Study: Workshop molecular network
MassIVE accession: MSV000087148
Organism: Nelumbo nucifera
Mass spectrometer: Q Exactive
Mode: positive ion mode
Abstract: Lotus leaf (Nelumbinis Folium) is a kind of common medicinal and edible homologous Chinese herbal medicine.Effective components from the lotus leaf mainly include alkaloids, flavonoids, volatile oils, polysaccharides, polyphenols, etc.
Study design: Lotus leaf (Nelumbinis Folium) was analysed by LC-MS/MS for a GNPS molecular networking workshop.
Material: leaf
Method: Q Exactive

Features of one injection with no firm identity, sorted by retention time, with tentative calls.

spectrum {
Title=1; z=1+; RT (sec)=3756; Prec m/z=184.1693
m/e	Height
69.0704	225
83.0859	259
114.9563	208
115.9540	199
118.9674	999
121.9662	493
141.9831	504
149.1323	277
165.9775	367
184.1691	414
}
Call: Tentative composition C11H22NO+. Much of the strong signal is not assigned to this ion.

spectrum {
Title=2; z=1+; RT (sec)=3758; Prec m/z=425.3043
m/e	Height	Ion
69.0704	294	C5H9+
81.0703	999	C6H9+
89.0600	486
95.0858	569	C7H11+
109.1013	417	C8H13+
121.1012	230	C9H13+
133.0857	287
149.1323	224	C11H17+
165.0907	434	C10H13O2+
167.0700	824	C9H11O3+
}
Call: C28H41O3+; most likely C28H40O3 as [M+H]+. No structure assigned. Likely class: Prenol lipids.
Ranked candidates for C28H40O3 [M+H]+: 0.45 COC1=CC(=O)C(C)=C(CC=C(C)CCC=C(C)CCC=C(C)CCC=C(C)C)C1=O; 0.03 COC1=CC(=O)C(CC=C(C)CCC=C(C)CCC=C(C)CCC=C(C)C)=C(C)C1=O (in silico); 0.52 something else

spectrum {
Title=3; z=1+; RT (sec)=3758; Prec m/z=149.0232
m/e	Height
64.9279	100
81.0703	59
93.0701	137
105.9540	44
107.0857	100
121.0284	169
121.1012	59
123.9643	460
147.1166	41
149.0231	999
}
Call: Tentative composition C8H5O3+.

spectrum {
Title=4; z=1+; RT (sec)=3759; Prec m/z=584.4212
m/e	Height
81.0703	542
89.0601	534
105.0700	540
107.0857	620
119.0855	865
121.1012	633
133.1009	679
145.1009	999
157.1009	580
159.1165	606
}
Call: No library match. No formula scored well. Small ions: 159.1165 C12H15+, 157.1009 C12H13+, 145.1009 C11H13+, 133.1009 C10H13+, 121.1012 C9H13+, 119.0855 C9H11+, 107.0857 C8H11+, 105.0700 C8H9+, 89.0601 C4H9O2+, 81.0703 C6H9+.

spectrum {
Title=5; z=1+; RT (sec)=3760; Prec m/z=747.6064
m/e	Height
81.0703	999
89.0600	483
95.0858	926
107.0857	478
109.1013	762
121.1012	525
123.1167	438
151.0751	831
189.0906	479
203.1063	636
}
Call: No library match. No formula scored well. Small ions: 123.1167 C9H15+, 121.1012 C9H13+, 109.1013 C8H13+, 107.0857 C8H11+, 95.0858 C7H11+, 89.0600 C4H9O2+, 81.0703 C6H9+.

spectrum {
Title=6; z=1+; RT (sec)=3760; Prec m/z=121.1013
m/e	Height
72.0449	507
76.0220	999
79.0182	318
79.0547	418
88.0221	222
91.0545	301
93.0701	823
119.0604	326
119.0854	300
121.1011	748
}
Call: Ion formula C9H13+; adduct and structure open.

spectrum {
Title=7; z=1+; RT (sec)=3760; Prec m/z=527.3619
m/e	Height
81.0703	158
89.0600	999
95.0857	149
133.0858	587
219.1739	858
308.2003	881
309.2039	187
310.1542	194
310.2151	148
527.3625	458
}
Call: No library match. No formula scored well. Small ions: 133.0858 C6H13O3+, 95.0857 C7H11+, 89.0600 C4H9O2+, 81.0703 C6H9+.

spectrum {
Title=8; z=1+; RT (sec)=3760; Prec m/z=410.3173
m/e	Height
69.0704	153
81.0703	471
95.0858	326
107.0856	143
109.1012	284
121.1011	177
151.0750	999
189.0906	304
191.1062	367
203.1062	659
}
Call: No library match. No formula scored well. Small ions: 121.1011 C9H13+, 109.1012 C8H13+, 107.0856 C8H11+, 95.0858 C7H11+, 81.0703 C6H9+, 69.0704 C5H9+.
